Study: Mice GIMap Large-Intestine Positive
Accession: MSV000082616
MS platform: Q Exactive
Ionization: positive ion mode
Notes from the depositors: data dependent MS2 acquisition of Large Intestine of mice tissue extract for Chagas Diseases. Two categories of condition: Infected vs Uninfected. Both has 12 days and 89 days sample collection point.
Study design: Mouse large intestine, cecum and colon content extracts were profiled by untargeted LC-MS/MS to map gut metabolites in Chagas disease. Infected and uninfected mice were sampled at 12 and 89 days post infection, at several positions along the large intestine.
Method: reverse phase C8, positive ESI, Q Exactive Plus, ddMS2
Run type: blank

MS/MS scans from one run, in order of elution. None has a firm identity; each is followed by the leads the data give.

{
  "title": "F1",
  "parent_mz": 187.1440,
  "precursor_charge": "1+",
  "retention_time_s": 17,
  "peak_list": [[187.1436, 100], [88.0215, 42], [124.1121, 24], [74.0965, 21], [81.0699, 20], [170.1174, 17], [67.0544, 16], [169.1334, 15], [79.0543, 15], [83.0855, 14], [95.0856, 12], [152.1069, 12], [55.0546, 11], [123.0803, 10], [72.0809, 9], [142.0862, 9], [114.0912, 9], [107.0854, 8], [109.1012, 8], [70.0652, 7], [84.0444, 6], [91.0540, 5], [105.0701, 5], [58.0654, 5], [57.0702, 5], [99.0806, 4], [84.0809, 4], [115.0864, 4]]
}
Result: Mass differences fit NH3 to 170.1174, H2O to 169.1334, H2O + NH3 to 152.1069, C2H7N to 142.0862. Tentative composition C9H19N2O2+. Confidence 0.76.

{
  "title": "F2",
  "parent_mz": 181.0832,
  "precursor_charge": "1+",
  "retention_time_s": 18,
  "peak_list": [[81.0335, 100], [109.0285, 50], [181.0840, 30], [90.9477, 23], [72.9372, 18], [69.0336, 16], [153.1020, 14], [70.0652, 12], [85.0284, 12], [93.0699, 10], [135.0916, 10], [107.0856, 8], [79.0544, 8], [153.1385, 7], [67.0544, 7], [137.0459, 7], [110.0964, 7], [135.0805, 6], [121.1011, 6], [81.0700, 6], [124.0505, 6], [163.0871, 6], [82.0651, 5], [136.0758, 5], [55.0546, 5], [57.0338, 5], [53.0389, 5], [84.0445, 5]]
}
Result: By mass alone: 135.0916 C8H11N2+, 109.0285 C6H5O2+, 85.0284 C4H5O2+, 70.0652 C4H8N+, 69.0336 C4H5O+.

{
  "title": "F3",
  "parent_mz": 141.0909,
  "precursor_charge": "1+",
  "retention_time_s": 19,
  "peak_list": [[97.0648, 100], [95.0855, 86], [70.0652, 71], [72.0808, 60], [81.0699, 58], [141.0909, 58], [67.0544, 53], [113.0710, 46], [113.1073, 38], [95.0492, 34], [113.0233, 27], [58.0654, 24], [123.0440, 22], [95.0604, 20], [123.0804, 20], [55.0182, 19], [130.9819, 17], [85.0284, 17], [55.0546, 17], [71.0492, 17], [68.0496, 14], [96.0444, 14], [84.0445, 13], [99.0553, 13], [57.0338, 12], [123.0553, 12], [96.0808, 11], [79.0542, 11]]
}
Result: Mass differences fit H2O to 123.0804, CH2O2 to 95.0855, C2H6O to 95.0492, C2H4O2 to 81.0699. By mass alone: 97.0648 C6H9O+, 95.0855 C7H11+, 81.0699 C6H9+, 72.0808 C4H10N+, 70.0652 C4H8N+. Commonly read as 70.0652 (proline immonium), though other structures fit.

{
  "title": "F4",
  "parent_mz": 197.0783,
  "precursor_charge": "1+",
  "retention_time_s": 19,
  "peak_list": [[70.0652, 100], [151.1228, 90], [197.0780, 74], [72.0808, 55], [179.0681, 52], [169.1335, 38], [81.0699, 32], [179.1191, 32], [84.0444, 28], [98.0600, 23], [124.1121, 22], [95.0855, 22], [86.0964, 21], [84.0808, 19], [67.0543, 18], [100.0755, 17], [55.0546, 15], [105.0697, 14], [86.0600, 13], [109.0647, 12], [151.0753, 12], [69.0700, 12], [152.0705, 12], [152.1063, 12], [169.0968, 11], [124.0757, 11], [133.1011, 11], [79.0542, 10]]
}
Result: Mass differences fit H2O to 179.0681. By mass alone: 95.0855 C7H11+, 86.0600 C4H8NO+, 81.0699 C6H9+, 67.0543 C5H7+, 55.0546 C4H7+.

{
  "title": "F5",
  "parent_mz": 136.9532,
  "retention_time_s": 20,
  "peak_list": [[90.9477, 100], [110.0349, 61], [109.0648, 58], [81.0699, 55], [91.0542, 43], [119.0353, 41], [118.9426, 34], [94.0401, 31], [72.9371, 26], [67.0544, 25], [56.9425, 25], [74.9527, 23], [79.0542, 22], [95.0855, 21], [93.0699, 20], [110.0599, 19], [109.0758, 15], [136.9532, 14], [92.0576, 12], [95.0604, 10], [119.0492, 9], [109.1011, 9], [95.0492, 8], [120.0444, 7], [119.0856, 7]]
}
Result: Probably not a sample metabolite as such: iron adduct ion, FeCH5O4+. Confidence 0.97.

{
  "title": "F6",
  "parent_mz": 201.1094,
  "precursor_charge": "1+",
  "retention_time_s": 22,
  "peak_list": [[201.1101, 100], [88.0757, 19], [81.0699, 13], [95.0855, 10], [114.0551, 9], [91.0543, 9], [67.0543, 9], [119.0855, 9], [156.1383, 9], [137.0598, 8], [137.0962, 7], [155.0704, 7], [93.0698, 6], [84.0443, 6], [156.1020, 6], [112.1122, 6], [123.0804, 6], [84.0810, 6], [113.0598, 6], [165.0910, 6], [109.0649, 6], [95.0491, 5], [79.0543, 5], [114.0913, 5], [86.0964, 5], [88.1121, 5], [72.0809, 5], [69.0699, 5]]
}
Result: By mass alone: 156.1020 C8H14NO2+, 155.0704 C8H11O3+, 84.0810 C5H10N+, 72.0809 C4H10N+. Commonly read as 84.0810 (lysine or pipecolate immonium), though other structures fit.

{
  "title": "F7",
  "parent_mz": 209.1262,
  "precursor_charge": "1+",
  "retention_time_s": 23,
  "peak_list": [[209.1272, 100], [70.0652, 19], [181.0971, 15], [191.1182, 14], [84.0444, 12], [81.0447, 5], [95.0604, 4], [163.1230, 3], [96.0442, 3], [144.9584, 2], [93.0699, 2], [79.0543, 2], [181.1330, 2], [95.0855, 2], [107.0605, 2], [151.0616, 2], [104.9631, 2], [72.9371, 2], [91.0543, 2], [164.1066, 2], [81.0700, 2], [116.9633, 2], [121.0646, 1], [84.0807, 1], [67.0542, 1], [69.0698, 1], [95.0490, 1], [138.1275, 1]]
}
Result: By mass alone: 151.0616 C6H7N4O+, 96.0442 C5H6NO+, 95.0855 C7H11+, 84.0444 C4H6NO+, 70.0652 C4H8N+. Commonly read as 84.0444 (glutamate or glutamine fragment), 70.0652 (proline immonium), though other structures fit.

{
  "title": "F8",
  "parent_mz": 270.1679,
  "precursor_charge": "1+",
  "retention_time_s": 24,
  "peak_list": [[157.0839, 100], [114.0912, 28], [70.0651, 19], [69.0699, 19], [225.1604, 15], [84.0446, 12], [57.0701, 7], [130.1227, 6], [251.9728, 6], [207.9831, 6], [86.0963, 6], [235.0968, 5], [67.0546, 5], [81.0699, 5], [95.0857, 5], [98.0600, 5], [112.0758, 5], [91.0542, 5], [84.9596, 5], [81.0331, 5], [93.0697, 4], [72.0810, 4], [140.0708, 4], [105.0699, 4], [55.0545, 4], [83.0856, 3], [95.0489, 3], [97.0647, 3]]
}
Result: By mass alone: 130.1227 C7H16NO+, 114.0912 C6H12NO+, 70.0651 C4H8N+, 69.0699 C5H9+, 57.0701 C4H9+. Commonly read as 70.0651 (proline immonium), though other structures fit.

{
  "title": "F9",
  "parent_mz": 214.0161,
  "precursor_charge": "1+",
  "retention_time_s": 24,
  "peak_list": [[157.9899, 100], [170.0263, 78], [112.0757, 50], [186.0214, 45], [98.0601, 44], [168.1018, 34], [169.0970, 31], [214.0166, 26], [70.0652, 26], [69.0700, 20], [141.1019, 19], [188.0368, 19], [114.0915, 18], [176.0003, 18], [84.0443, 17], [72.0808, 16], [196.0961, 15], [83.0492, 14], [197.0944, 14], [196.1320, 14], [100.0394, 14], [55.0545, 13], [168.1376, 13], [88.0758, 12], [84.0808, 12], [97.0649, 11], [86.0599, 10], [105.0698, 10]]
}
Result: Mass differences fit CO to 186.0214, CO2 to 170.0263. By mass alone: 100.0394 C4H6NO2+, 84.0443 C4H6NO+, 83.0492 C5H7O+, 55.0545 C4H7+. Commonly read as 84.0443 (glutamate or glutamine fragment), though other structures fit.

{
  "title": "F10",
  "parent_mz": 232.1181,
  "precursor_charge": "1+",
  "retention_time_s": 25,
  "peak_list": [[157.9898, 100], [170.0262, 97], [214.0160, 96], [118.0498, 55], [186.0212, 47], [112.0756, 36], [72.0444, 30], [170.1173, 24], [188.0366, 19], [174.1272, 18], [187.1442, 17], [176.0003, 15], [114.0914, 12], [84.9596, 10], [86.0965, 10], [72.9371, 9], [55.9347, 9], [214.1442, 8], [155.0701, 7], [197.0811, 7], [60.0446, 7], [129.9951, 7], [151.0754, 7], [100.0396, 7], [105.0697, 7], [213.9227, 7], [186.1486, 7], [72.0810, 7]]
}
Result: Tentative composition C10H18NO5+. This ion alone may not settle the call. Much of the strong signal is not assigned to this ion.

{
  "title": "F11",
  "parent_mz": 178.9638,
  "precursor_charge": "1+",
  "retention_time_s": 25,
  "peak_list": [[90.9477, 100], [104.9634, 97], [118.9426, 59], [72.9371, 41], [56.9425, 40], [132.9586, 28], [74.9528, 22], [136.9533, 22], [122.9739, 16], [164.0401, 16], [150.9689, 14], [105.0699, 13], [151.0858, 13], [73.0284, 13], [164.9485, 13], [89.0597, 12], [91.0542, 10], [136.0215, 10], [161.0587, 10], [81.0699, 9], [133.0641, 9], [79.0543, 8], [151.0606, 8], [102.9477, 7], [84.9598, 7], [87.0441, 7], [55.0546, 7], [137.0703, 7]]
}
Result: Reads as inorganic or metal-containing ion. Confidence 0.80.

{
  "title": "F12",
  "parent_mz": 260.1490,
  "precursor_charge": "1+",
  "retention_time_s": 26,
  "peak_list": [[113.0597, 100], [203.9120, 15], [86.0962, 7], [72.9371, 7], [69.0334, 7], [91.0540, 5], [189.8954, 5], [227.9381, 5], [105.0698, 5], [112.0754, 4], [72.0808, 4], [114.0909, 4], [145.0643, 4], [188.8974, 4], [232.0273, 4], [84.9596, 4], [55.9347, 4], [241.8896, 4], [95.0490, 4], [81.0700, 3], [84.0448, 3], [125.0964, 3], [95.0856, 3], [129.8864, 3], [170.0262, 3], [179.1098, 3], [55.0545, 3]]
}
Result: Tentative composition C12H22NO5+. Confidence 0.61.

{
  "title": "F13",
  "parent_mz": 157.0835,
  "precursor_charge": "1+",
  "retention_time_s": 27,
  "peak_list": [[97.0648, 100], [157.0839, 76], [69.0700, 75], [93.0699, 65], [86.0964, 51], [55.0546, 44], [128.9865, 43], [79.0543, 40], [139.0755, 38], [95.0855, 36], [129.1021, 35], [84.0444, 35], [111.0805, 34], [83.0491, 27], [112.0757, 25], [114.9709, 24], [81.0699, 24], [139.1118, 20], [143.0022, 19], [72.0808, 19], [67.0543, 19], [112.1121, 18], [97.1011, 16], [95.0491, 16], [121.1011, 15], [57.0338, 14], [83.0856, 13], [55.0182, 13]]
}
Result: By mass alone: 112.0757 C6H10NO+, 84.0444 C4H6NO+, 83.0491 C5H7O+. Commonly read as 84.0444 (glutamate or glutamine fragment), though other structures fit.

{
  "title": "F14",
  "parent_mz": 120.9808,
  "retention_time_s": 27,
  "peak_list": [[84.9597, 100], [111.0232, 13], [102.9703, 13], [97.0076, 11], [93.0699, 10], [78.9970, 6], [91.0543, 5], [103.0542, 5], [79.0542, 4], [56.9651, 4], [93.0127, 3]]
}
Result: Reads as inorganic or metal-containing ion. Confidence 0.80.

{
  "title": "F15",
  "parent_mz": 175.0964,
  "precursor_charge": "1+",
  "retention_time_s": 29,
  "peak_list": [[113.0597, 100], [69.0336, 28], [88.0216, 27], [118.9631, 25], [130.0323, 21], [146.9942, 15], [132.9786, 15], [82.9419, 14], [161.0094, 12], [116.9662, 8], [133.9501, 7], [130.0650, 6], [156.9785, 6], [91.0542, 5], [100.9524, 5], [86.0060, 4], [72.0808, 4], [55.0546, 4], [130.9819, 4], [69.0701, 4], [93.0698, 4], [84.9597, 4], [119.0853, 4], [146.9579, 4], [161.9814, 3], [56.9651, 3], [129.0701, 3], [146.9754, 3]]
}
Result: C8H15O4+; most likely C8H14O4 as [M+H]+. No structure assigned.

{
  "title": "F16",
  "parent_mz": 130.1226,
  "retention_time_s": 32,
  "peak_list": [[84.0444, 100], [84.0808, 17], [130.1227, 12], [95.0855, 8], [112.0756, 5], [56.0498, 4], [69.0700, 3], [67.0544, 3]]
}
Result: Mass differences fit C2H6O to 84.0808. Tentative composition C7H16NO+. Possibly formed in the source. Much of the strong signal is not assigned to this ion.

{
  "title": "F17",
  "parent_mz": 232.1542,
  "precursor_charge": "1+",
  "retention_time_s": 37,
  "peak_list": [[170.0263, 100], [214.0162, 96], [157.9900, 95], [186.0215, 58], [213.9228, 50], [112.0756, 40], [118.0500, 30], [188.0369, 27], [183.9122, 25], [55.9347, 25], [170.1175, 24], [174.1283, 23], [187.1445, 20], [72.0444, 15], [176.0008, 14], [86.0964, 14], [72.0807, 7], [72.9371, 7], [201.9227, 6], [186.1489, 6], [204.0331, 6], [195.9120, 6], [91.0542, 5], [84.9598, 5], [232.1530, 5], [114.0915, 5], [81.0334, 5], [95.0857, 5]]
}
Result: Mass differences fit C6H10O4 to 86.0964. Ion formula C11H22NO4+; adduct and structure open. A better scan would help confirm this. Much of the strong signal is not assigned to this ion.

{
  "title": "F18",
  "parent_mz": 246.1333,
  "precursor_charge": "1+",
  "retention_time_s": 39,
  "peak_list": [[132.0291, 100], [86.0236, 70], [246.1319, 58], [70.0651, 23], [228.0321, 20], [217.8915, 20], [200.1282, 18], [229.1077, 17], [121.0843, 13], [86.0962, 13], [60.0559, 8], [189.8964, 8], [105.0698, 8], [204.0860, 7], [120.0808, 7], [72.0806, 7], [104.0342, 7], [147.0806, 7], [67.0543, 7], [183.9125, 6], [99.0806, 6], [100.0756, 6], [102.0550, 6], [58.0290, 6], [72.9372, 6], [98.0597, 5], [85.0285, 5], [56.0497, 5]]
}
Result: Mass differences fit NH3 to 229.1077, CH2O2 to 200.1282. By mass alone: 104.0342 C3H6NO3+, 86.0962 C5H12N+, 86.0236 C3H4NO2+, 72.0806 C4H10N+, 70.0651 C4H8N+. Commonly read as 70.0651 (proline immonium), though other structures fit.

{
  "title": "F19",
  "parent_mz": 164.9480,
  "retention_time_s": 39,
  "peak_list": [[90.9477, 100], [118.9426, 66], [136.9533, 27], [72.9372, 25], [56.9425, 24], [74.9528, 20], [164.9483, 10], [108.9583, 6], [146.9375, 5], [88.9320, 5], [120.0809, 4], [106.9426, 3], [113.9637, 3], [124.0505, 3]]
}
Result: Reads as inorganic or metal-containing ion. Confidence 0.80.
